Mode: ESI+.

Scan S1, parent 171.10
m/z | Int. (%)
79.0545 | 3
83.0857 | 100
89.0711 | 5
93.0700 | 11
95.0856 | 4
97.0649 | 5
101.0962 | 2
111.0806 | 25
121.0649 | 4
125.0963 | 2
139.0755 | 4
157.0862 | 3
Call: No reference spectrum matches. Formula: undetermined. Low-mass fragments fit 111.0806 C7H11O+, 93.0700 C7H9+, 83.0857 C6H11+. Eluted at 492 s.

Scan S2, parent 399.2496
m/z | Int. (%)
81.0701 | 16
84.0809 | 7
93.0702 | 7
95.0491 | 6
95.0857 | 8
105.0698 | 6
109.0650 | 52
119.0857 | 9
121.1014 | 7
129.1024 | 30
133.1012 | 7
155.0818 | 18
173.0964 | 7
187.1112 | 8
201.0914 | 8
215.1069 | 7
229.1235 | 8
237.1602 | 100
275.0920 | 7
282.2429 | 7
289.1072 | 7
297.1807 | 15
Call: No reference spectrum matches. Formula: undetermined. Low-mass fragments fit 155.0818 C7H11N2O2+, 133.1012 C10H13+, 129.1024 C6H13N2O+, 121.1014 C9H13+, 119.0857 C9H11+, 109.0650 C7H9O+, 105.0698 C8H9+, 95.0857 C7H11+, 95.0491 C6H7O+, 93.0702 C7H9+, 84.0809 C5H10N+, 81.0701 C6H9+. Eluted at 494 s.

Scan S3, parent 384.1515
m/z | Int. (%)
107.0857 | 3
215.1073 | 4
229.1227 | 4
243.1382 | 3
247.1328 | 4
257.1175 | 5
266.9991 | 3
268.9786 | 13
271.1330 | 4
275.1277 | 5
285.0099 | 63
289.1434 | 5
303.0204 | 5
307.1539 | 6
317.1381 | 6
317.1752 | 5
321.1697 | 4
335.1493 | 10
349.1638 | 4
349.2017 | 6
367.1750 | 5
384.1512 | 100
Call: Likely siloxane background ion. A better scan would help confirm this. Eluted at 494 s.

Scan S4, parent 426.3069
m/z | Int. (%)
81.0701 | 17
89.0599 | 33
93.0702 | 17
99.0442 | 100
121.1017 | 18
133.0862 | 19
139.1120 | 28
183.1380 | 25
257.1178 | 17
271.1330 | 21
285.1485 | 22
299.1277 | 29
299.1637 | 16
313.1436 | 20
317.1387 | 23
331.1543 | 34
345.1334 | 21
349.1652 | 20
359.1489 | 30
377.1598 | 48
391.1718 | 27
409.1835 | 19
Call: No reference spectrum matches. Formula: undetermined. Low-mass fragments fit 139.1120 C9H15O+, 133.0862 C6H13O3+, 121.1017 C9H13+, 99.0442 C5H7O2+, 93.0702 C7H9+, 89.0599 C4H9O2+, 81.0701 C6H9+. Eluted at 495 s.

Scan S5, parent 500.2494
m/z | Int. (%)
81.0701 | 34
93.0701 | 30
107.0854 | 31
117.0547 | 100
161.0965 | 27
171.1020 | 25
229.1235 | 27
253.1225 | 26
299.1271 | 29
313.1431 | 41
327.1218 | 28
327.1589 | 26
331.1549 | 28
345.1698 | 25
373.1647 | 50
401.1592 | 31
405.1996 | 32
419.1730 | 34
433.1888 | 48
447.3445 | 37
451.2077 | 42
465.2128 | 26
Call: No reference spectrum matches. Formula: undetermined. Low-mass fragments fit 171.1020 C9H15O3+, 117.0547 C5H9O3+, 107.0854 C8H11+, 93.0701 C7H9+, 81.0701 C6H9+. Eluted at 496 s.

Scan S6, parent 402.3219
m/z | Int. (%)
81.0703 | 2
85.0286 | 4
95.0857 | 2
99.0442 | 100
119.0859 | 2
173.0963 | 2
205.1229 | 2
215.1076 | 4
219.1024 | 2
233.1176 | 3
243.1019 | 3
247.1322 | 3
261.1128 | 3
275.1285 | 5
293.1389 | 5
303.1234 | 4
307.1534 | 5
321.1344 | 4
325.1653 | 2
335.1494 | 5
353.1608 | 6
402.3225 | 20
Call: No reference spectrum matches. Formula: undetermined. Low-mass fragments fit 99.0442 C5H7O2+. Eluted at 496 s.

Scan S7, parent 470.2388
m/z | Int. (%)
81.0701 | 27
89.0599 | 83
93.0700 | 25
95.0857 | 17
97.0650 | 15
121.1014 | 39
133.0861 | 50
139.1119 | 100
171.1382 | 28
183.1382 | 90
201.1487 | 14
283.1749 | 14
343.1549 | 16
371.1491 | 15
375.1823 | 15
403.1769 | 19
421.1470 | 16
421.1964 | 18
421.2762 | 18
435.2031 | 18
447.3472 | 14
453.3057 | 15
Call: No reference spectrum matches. Formula: undetermined. Low-mass fragments fit 171.1382 C10H19O2+, 139.1119 C9H15O+, 133.0861 C6H13O3+, 121.1014 C9H13+, 97.0650 C6H9O+, 95.0857 C7H11+, 93.0700 C7H9+, 89.0599 C4H9O2+, 81.0701 C6H9+. Eluted at 496 s.

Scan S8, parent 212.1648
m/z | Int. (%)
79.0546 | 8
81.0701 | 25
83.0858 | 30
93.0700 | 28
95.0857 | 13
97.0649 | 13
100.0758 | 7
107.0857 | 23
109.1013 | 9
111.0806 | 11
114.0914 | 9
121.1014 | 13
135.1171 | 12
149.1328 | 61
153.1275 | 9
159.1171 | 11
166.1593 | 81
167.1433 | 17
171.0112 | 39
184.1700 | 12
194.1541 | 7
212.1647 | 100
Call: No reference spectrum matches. Formula: undetermined. Low-mass fragments fit 167.1433 C11H19O+, 166.1593 C11H20N+, 153.1275 C10H17O+, 149.1328 C11H17+, 135.1171 C10H15+, 121.1014 C9H13+, 114.0914 C6H12NO+, 111.0806 C7H11O+, 109.1013 C8H13+, 107.0857 C8H11+, 100.0758 C5H10NO+, 97.0649 C6H9O+, 95.0857 C7H11+, 93.0700 C7H9+, 83.0858 C6H11+, 81.0701 C6H9+, 79.0546 C6H7+. Eluted at 497 s.

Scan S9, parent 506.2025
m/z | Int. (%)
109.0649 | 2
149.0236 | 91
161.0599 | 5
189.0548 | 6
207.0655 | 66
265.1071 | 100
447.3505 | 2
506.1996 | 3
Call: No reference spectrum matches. Formula: undetermined. Eluted at 497 s.

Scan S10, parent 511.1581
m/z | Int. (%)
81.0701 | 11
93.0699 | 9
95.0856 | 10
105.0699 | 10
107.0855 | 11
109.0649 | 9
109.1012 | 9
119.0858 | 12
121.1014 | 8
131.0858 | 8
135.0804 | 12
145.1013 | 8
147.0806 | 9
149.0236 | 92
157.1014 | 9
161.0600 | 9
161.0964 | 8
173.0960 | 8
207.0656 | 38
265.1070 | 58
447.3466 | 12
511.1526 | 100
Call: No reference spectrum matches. Formula: undetermined. Low-mass fragments fit 157.1014 C12H13+, 145.1013 C11H13+, 135.0804 C9H11O+, 131.0858 C10H11+, 121.1014 C9H13+, 119.0858 C9H11+, 109.1012 C8H13+, 109.0649 C7H9O+, 107.0855 C8H11+, 105.0699 C8H9+, 95.0856 C7H11+, 93.0699 C7H9+, 81.0701 C6H9+. Eluted at 497 s.

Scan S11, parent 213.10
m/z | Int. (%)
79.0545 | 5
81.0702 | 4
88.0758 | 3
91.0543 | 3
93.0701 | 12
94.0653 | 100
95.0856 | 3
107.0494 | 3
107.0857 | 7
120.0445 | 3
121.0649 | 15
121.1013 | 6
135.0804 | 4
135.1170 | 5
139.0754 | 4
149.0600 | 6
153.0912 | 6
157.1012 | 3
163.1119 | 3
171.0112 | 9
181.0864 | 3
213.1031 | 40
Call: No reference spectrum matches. Formula: undetermined. Low-mass fragments fit 153.0912 C9H13O2+, 121.1013 C9H13+, 121.0649 C8H9O+, 107.0857 C8H11+, 94.0653 C6H8N+, 93.0701 C7H9+, 79.0545 C6H7+. Eluted at 498 s.

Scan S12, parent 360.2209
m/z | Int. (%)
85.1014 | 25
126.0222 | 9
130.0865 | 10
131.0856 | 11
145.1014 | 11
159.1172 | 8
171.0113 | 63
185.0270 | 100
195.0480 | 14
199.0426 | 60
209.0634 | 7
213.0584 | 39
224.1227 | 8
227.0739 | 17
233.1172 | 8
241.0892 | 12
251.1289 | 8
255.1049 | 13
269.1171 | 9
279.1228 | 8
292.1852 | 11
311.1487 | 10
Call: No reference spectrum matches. Formula: undetermined. Low-mass fragments fit 159.1172 C12H15+, 145.1014 C11H13+, 131.0856 C10H11+, 130.0865 C6H12NO2+, 85.1014 C6H13+. Eluted at 499 s.

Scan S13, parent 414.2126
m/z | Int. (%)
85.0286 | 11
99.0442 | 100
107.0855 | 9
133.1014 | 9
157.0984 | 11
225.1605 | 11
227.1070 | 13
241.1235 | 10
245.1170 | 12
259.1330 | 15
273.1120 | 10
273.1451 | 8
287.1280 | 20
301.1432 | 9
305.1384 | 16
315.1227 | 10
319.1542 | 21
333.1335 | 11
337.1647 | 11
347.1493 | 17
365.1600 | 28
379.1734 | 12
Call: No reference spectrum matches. Formula: undetermined. Low-mass fragments fit 133.1014 C10H13+, 107.0855 C8H11+, 99.0442 C5H7O2+, 85.0286 C4H5O2+. Eluted at 500 s.

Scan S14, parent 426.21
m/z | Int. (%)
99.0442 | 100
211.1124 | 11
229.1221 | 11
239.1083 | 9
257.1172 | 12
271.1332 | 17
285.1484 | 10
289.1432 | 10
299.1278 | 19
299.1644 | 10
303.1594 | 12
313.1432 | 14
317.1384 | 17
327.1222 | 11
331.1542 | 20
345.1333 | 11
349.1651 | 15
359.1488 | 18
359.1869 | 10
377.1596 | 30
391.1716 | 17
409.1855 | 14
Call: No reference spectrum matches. Formula: undetermined. Low-mass fragments fit 99.0442 C5H7O2+. Eluted at 503 s.

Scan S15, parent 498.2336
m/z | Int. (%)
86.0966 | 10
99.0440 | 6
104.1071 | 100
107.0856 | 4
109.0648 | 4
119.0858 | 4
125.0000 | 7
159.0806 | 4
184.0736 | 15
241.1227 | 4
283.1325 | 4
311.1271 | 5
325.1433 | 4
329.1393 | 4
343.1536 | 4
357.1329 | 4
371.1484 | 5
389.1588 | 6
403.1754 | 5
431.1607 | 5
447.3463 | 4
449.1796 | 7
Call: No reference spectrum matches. Formula: undetermined. Low-mass fragments fit 104.1071 C5H14NO+, 99.0440 C5H7O2+, 86.0966 C5H12N+. Eluted at 505 s.

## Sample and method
Source given for the study: environmental samples
Mass spectrometer: Q Exactive
Study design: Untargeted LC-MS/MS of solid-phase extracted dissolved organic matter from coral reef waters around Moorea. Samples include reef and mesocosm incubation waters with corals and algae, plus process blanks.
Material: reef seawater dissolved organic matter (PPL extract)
Extract: solid-phase extraction (PPL)
Setting: coral reef, Moorea
Title: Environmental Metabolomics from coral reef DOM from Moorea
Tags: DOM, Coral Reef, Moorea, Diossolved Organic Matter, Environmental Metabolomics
